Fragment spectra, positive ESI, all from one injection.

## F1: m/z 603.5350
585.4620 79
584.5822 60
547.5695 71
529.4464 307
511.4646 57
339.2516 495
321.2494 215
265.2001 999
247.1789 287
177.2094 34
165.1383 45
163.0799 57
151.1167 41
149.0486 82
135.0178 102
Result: The ion is C39H71O4+. This scan alone may not settle the call. Some main peaks are unassigned, so the spectrum may be mixed. Observed at 23.3 min.

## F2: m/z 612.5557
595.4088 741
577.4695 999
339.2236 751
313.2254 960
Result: Tentative composition C37H74NO5+. This scan alone may not settle the call. Some main peaks are unassigned, so the spectrum may be mixed. Observed at 23.1 min.

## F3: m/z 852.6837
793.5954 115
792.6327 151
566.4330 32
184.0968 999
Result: Likely the lipid PC O-42:4 (C50H94NO7P, [M+H]+). This scan alone may not settle the call. Observed at 24.0 min.
Peak assignments: 184.0968: C9H14NO3+

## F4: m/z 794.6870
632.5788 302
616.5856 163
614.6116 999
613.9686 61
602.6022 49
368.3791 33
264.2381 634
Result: The ion is C48H92NO7+. This scan alone may not settle the call. Observed at 24.3 min.

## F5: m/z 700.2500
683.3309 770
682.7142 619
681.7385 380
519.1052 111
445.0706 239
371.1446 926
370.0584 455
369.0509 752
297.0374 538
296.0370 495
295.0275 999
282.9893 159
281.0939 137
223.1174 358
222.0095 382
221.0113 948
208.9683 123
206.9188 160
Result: Likely siloxane background ion. This scan alone may not settle the call. Observed at 23.0 min.

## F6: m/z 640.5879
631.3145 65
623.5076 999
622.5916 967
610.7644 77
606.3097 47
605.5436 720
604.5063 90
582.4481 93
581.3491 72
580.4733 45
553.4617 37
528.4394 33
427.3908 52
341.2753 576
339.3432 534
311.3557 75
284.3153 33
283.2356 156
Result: Tentative composition C39H78NO5+. Observed at 24.2 min.

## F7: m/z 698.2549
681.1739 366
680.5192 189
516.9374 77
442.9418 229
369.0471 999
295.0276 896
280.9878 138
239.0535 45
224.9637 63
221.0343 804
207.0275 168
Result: Likely siloxane background ion. This scan alone may not settle the call. Observed at 23.0 min.

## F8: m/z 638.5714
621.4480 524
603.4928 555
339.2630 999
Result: Tentative composition C39H76NO5+. Some main peaks are unassigned, so the spectrum may be mixed. Observed at 23.2 min.

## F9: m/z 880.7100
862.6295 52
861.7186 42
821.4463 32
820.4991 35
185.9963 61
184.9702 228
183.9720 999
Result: Tentative composition C52H97NO7P+. The selected precursor is its M+2 isotope peak. Observed at 24.0 min.

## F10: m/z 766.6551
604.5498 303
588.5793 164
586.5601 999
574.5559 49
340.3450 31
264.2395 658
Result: The ion is C46H88NO7+. This scan alone may not settle the call. Observed at 23.4 min.

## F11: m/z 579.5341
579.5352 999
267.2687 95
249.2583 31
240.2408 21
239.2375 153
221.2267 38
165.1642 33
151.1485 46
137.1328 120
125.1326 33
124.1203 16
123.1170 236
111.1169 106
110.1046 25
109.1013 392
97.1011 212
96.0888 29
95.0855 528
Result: Tentative composition C37H71O4+. Observed at 24.0 min.
Peak assignments: 95.0855: C7H11+; 97.1011: C7H13+; 109.1013: C8H13+; 111.1169: C8H15+; 123.1170: C9H15+; 125.1326: C9H17+; 137.1328: C10H17+; 151.1485: C11H19+; 165.1642: C12H21+; 221.2267: C16H29+; 239.2375: C16H31O+; 249.2583: C18H33+; 267.2687: C18H35O+; 579.5352: precursor

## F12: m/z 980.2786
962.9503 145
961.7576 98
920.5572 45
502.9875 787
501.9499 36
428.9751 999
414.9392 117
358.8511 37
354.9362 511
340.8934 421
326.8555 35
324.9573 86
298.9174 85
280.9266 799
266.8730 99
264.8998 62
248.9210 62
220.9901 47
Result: Likely siloxane background ion. This scan alone may not settle the call. Observed at 24.5 min.

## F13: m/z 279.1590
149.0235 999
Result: Likely formula C16H22O4 ([M+H]+, ion C16H23O4+). Likely class: Benzene and substituted derivatives. This scan alone may not settle the call. Observed at 24.2 min.
Peak assignments: 149.0235: C8H5O3+
Candidates for C16H22O4 [M+H]+, with the chance of each: Diisobutyl phthalate, CC(C)COC(=O)c1ccccc1C(=O)OCC(C)C 0.27; Dibutyl phthalate, CCCCOC(=O)c1ccccc1C(=O)OCCCC 0.06; Octyl hydrogen phthalate, CCCCCCCCOC(=O)c1ccccc1C(=O)O 0.05; MEHP, CCCCC(CC)COC(=O)c1ccccc1C(=O)O 0.04; other 0.58

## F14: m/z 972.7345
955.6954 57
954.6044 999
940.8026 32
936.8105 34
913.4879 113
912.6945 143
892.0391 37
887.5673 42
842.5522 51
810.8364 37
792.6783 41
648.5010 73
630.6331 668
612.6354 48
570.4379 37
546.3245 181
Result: Tentative composition C54H102NO13+. This scan alone may not settle the call. Observed at 22.9 min.

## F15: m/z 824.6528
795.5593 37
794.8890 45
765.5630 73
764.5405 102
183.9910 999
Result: Tentative composition C48H91NO7P+. This scan alone may not settle the call. Observed at 23.1 min.

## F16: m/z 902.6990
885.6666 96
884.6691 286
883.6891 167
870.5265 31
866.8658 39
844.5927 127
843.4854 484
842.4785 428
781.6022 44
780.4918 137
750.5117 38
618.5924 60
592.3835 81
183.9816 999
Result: Tentative composition C54H97NO7P+. This scan alone may not settle the call. Some main peaks are unassigned, so the spectrum may be mixed. Observed at 23.7 min.

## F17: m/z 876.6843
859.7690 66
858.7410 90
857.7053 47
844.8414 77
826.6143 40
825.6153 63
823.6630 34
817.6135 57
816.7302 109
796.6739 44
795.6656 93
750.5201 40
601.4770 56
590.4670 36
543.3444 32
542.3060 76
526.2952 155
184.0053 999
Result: Tentative composition C52H95NO7P+. This scan alone may not settle the call. Some main peaks are unassigned, so the spectrum may be mixed. Observed at 23.9 min.

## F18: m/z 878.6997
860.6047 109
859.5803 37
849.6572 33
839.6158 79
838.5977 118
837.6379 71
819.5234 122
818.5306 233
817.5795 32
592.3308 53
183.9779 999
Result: Tentative composition C52H97NO7P+. This scan alone may not settle the call. Observed at 24.3 min.

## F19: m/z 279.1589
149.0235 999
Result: [M+H]+ of C16H22O4; probably Dibutyl phthalate, CCCCOC(=O)c1ccccc1C(=O)OCCCC or a near isomer. Observed at 23.7 min.
Peak assignments: 149.0235: C8H5O3+
Candidates for C16H22O4 [M+H]+, with the chance of each: Dibutyl phthalate, CCCCOC(=O)c1ccccc1C(=O)OCCCC 0.74; MEHP, CCCCC(CC)COC(=O)c1ccccc1C(=O)O 0.06; Diisobutyl phthalate, CC(C)COC(=O)c1ccccc1C(=O)OCC(C)C 0.04; Octyl hydrogen phthalate, CCCCCCCCOC(=O)c1ccccc1C(=O)O 0.03; other 0.13

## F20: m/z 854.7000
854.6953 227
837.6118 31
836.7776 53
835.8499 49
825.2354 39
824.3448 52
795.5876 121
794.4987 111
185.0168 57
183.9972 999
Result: Tentative composition C50H97NO7P+. This scan alone may not settle the call. Some main peaks are unassigned, so the spectrum may be mixed. Observed at 24.2 min.

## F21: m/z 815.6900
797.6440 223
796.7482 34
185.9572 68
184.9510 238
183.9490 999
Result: Tentative composition C47H94N2O6P+. The selected precursor is its M+2 isotope peak. Observed at 23.5 min.

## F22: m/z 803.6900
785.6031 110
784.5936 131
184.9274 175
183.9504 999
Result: Tentative composition C46H94N2O6P+. The selected precursor is its M+2 isotope peak. Observed at 24.1 min.

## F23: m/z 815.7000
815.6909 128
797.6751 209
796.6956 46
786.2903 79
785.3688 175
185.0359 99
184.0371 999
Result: Likely the lipid SM 42:1;O2 (C47H95N2O6P, [M+H]+). This scan alone may not settle the call. Observed at 23.8 min.
Peak assignments: 184.0371: C4H11NO5P+; 185.0359: C8H10O3P+; 815.6909: precursor

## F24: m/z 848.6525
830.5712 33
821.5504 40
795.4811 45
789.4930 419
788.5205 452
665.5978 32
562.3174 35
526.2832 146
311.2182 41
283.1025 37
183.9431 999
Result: Tentative composition C50H91NO7P+. This scan alone may not settle the call. Some main peaks are unassigned, so the spectrum may be mixed. Observed at 22.8 min.

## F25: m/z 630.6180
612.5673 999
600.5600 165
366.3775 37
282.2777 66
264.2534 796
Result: Tentative composition C42H80NO2+. This scan alone may not settle the call. Some main peaks are unassigned, so the spectrum may be mixed. Observed at 24.3 min.

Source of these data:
Species: Homo sapiens
MS platform: LTQ Velos ETD
Preparation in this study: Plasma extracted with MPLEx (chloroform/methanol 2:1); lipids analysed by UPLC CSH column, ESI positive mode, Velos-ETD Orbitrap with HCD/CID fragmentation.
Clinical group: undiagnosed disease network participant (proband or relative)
Material: blood plasma
Method: LC-MS/MS lipidomics, positive mode
Data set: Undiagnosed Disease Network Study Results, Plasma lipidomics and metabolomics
